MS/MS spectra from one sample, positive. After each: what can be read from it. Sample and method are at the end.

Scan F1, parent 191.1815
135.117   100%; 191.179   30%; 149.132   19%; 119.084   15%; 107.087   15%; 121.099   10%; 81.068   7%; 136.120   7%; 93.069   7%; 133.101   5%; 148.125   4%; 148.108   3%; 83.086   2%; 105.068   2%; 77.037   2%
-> The ion is C14H23+. This scan alone may not settle the call. (p = 0.97). Elutes at 2.9 min.
Annotated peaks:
  93.069 C7H9+ loss of C7H14
  133.101 C10H13+ loss of C4H10
  135.117 C10H15+ loss of C4H8
  149.132 C11H17+ loss of C3H6
  191.179 precursor

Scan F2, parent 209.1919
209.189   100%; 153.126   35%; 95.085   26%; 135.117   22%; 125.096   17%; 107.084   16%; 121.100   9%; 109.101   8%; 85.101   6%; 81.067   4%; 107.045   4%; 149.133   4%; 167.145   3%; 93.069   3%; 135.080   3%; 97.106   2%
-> The ion is C14H25O+. (p = 1.00). Elutes at 2.9 min.
Annotated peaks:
  85.101 C6H13+ loss of C8H12O
  93.069 C7H9+ loss of C7H16O
  95.085 C7H11+ loss of C7H14O
  109.101 C8H13+ loss of C6H12O
  121.100 C9H13+ loss of C5H12O
  125.096 C8H13O+ loss of C6H12
  135.117 C10H15+ loss of C4H10O
  209.189 precursor
Chance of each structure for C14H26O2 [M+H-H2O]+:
  2,4,7,9-Tetramethyl-5-decyne-4,7-diol, CC(C)CC(C)(O)C#CC(C)(O)CC(C)C 30%
  other 70%

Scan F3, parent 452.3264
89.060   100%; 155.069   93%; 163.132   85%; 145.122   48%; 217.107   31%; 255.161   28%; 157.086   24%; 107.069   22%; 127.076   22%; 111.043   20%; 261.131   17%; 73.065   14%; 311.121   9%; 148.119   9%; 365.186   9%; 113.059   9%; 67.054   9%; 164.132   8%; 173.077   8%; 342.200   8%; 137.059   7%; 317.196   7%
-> [M+NH4]+ of C22H42O8; best candidate, uncertain: Bis[2-(2-butoxyethoxy)ethyl] hexandioate, CCCCOCCOCCOC(=O)CCCCC(=O)OCCOCCOCCCC. (p = 0.69). Elutes at 2.9 min.
Annotated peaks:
  67.054 C5H7+
  73.065 C4H9O+
  89.060 C4H9O2+
  107.069 C4H11O3+
  111.043 C6H7O2+
  113.059 C6H9O2+
  127.076 C7H11O2+
  137.059 C8H9O2+
  145.122 C8H17O2+
  155.069 C8H11O3+
  157.086 C8H13O3+
  163.132 C8H19O3+
  217.107 C10H17O5+
Chance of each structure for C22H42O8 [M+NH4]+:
  Bis[2-(2-butoxyethoxy)ethyl] hexandioate, CCCCOCCOCCOC(=O)CCCCC(=O)OCCOCCOCCCC 69%
  bis[2-(2-butoxyethoxy)ethyl] 2-propylpropanedioate, CCCCOCCOCCOC(=O)C(CCC)C(=O)OCCOCCOCCCC 3%
  other 28%

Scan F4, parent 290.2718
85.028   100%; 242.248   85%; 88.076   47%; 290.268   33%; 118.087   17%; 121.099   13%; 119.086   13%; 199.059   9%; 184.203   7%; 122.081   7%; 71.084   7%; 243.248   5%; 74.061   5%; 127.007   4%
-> Ion C16H36NO3+, likely [M+H]+ of C16H35NO3; structure open. (p = 0.85). Elutes at 2.9 min.
Annotated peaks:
  71.084 C5H11+
  74.061 C3H8NO+
  85.028 C4H5O2+
  88.076 C4H10NO+
  119.086 C9H11+ loss of C7H25NO3
  122.081 C4H12NO3+ loss of C12H24
  242.248 C15H32NO+ loss of CH4O2
  290.268 precursor
Chance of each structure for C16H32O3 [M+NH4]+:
  16-hydroxypalmitic acid, O=C(O)CCCCCCCCCCCCCCCO 12%
  hydroxyhexadecanoate, CCCCCCCCCCCCCCC(O)C(=O)O 6%
  other 82%

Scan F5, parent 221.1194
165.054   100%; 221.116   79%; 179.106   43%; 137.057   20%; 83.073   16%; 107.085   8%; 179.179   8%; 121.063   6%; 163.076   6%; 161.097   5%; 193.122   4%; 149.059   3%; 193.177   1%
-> Ion C13H17O3+, likely [M+H]+ of C13H16O3; structure open. (p = 0.76). Elutes at 3.0 min.
Annotated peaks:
  107.085 C8H11+ loss of C5H6O3
  165.054 C9H9O3+ loss of C4H8
  179.106 C11H15O2+ loss of C2H2O
  193.122 C12H17O2+ loss of CO
  221.116 precursor

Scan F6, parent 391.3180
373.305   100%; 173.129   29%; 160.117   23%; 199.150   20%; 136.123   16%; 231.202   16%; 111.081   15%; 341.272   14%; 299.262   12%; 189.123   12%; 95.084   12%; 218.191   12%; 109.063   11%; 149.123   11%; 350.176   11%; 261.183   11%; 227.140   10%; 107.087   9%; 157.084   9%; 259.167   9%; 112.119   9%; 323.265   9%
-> Low-mass fragments fit 111.081 C7H11O+. Formula: undetermined. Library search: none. Elutes at 3.0 min.

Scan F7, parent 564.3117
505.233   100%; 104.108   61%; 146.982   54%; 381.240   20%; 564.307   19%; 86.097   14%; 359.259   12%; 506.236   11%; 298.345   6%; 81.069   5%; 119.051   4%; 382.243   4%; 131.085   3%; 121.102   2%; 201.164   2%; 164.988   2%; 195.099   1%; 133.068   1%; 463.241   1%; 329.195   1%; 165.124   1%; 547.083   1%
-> Likely the lipid LPC 20:5 (C28H48NO7P, [M+Na]+). (p = 0.71). Elutes at 3.2 min.
Annotated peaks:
  81.069 C6H9+
  86.097 C5H12N+
  104.108 C5H14NO+
  146.982 C2H5NaO4P+
  359.259 C26H33N+•
  505.233 C25H39NaO7P+ loss of C3H9N
  564.307 precursor

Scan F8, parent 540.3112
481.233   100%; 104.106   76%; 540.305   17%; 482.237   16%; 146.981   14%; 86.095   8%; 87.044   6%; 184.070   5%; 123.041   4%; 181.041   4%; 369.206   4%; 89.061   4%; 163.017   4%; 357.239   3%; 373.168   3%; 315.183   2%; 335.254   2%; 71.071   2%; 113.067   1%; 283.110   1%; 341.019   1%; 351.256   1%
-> Ion C26H48NNaO7P+, likely [M+Na]+ of C26H48NO7P; structure open. Likely class: Glycerophospholipids. (p = 0.97). Elutes at 3.2 min.
Annotated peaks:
  87.044 C4H7O2+
  104.106 C5H14NO+
  123.041 C5H8NaO2+
  146.981 C2H5NaO4P+
  481.233 C23H39NaO7P+ loss of C3H9N
  540.305 precursor

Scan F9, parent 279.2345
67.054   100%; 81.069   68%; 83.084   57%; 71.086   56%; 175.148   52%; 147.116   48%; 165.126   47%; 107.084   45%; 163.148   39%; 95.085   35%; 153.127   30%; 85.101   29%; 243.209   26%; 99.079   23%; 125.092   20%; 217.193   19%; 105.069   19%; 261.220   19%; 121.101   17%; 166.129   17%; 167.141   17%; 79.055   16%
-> The ion is C18H31O2+. (p = 1.00). Elutes at 3.3 min.
Annotated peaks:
  67.054 C5H7+
  71.086 C5H11+
  79.055 C6H7+
  81.069 C6H9+ loss of C12H22O2
  85.101 C6H13+ loss of C12H18O2
  95.085 C7H11+ loss of C11H20O2
  99.079 C6H11O+ loss of C12H20O
  105.069 C8H9+ loss of C10H22O2
  121.101 C9H13+ loss of C9H18O2
  147.116 C11H15+ loss of C7H16O2
  153.127 C10H17O+ loss of C8H14O
  163.148 C12H19+ loss of C6H12O2
  165.126 C11H17O+ loss of C7H14O
  175.148 C13H19+ loss of C5H12O2
  261.220 C18H29O+ loss of H2O

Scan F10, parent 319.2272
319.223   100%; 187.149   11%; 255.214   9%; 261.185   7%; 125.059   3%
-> Ion formula probably C18H32NaO3+. Another ion of the same compound would help confirm this. Elutes at 3.3 min.

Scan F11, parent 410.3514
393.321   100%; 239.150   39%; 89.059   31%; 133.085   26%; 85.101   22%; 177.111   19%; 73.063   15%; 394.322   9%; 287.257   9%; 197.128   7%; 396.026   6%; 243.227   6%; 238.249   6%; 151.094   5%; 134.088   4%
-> Tentatively 2-[2-[2-[2-(2-undecoxyethoxy)ethoxy]ethoxy]ethoxy]ethanol, CCCCCCCCCCCOCCOCCOCCOCCOCCO or a related isomer (C21H44O6, [M+NH4]+). This scan alone may not settle the call. (p = 0.60). Elutes at 3.4 min.
Annotated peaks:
  85.101 C6H13+
  393.321 C21H45O6+ loss of NH3
Chance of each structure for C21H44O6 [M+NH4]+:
  2-[2-[2-[2-(2-undecoxyethoxy)ethoxy]ethoxy]ethoxy]ethanol, CCCCCCCCCCCOCCOCCOCCOCCOCCO 60%
  CC(C)CCCCCCCCOCCOCCOCCOCCOCCO 4%
  other 36%

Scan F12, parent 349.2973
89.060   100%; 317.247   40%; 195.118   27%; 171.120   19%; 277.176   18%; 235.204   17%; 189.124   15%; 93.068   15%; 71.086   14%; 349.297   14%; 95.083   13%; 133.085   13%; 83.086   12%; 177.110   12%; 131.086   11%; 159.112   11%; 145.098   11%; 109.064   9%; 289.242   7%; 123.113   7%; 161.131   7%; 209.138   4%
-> Low-mass fragments fit 133.085 C6H13O3+, 131.086 C10H11+, 109.064 C7H9O+. Formula: undetermined. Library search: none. Elutes at 3.4 min.

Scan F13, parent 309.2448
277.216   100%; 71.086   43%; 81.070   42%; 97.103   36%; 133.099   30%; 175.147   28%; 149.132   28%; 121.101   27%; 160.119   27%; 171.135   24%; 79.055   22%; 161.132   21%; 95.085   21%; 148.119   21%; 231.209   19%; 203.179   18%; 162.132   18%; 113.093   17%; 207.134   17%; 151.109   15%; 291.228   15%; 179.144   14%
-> Ion formula probably C19H33O3+. (p = 0.83). Elutes at 3.5 min.
Annotated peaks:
  71.086 C5H11+
  79.055 C6H7+
  81.070 C6H9+
  95.085 C7H11+
  121.101 C9H13+ loss of C10H20O3
  149.132 C11H17+ loss of C8H16O3
  161.132 C12H17+ loss of C7H16O3
  175.147 C13H19+ loss of C6H14O3
  203.179 C15H23+ loss of C4H10O3
  277.216 C18H29O2+ loss of CH4O

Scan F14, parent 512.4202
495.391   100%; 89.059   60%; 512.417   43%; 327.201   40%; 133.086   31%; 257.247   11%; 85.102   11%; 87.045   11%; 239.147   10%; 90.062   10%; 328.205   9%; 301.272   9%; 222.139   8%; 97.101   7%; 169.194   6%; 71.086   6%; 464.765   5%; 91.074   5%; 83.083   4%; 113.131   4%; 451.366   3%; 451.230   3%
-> The ion is C26H58NO8+. Likely class: Organooxygen compounds. (p = 0.99). Elutes at 3.5 min.
Annotated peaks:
  71.086 C5H11+
  89.059 C4H9O2+
  97.101 C7H13+
  133.086 C6H13O3+
  169.194 C12H25+
  239.147 C10H23O6+
  257.247 C16H33O2+
  327.201 C14H31O8+ loss of C12H27N
  512.417 precursor

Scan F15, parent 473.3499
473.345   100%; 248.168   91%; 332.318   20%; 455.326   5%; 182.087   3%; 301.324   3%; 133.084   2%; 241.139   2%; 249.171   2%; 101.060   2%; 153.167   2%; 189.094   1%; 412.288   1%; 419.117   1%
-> Ion formula probably C24H50NaO7+. Another ion of the same compound would help confirm this. Some main peaks are unassigned, so the spectrum may be mixed. Elutes at 3.5 min.

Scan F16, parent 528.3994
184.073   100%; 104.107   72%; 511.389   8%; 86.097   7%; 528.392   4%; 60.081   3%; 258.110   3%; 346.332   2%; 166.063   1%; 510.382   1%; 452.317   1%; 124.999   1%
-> Low-mass fragments fit 104.107 C5H14NO+, 86.097 C5H12N+. Possible markers: 104.107 (choline). Formula: undetermined. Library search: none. Elutes at 3.7 min.

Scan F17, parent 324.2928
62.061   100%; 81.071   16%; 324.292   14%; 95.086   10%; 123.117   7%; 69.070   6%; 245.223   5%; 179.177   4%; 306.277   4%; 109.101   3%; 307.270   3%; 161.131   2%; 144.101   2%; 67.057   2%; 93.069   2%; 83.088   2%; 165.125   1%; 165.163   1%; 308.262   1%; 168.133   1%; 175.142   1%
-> A weak lead: NAE 18:2, C20H37NO2, [M+H]+. This scan alone may not settle the call. (p = 0.69). Elutes at 3.7 min.
Annotated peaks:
  62.061 C2H8NO+
  69.070 C5H9+
  95.086 C7H11+
  123.117 C9H15+
  324.292 precursor

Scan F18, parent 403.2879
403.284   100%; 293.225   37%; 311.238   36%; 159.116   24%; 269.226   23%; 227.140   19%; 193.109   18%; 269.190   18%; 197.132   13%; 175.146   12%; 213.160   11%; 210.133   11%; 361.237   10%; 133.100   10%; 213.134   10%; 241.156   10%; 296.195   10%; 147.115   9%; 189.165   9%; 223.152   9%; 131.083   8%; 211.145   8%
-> A weak lead: MG 22:6, C25H38O4, [M+H]+. Elutes at 3.8 min.

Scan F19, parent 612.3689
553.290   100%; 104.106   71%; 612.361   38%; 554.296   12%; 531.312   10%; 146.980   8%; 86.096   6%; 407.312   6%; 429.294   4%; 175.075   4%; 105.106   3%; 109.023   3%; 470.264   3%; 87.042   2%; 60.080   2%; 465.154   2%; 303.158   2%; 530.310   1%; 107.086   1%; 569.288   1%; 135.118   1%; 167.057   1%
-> Likely the lipid PC 22:2 (C30H56NO8P, [M+Na]+). (p = 0.85). Elutes at 3.8 min.
Annotated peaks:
  86.096 C5H12N+
  104.106 C5H14NO+
  407.312 C23H44NaO4+
  553.290 C27H47NaO8P+ loss of C3H9N
  612.361 precursor

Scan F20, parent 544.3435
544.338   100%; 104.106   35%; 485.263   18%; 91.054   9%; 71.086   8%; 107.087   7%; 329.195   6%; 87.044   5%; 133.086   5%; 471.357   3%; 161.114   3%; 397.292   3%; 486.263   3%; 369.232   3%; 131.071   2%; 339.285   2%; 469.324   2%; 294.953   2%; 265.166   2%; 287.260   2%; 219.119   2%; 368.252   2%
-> A weak lead: LPC 18:1, C26H52NO7P, [M+Na]+. (p = 0.58). Elutes at 3.9 min.
Annotated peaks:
  71.086 C5H11+
  87.044 C4H7O2+
  91.054 C7H7+
  104.106 C5H14NO+
  131.071 C6H11O3+
  485.263 C23H43NaO7P+ loss of C3H9N
  544.338 precursor

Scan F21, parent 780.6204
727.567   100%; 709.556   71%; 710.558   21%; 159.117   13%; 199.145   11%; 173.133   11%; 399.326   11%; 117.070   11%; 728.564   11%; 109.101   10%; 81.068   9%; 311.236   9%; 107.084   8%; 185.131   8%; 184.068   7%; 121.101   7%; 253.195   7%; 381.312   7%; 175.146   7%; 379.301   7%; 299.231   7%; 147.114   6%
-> Ion formula probably C49H82NO6+. Elutes at 3.9 min.

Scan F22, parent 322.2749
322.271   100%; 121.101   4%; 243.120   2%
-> Likely Palmitoylethanolamide, CCCCCCCCCCCCCCCC(=O)NCCO or a close isomer (C18H37NO2, [M+Na]+). Likely class: Organonitrogen compounds. Another ion of the same compound would help confirm this. (p = 0.82). Elutes at 4.1 min.
Annotated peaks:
  121.101 C9H13+
  322.271 precursor

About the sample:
Acquired on: 6560 Q-TOF LC/MS
Study design: Untargeted LC-HRMS lipidomics platform applied to zebrafish liver tissue.
Run type: pooled QC
Project: Lipidomics of zebrafish liver tissues
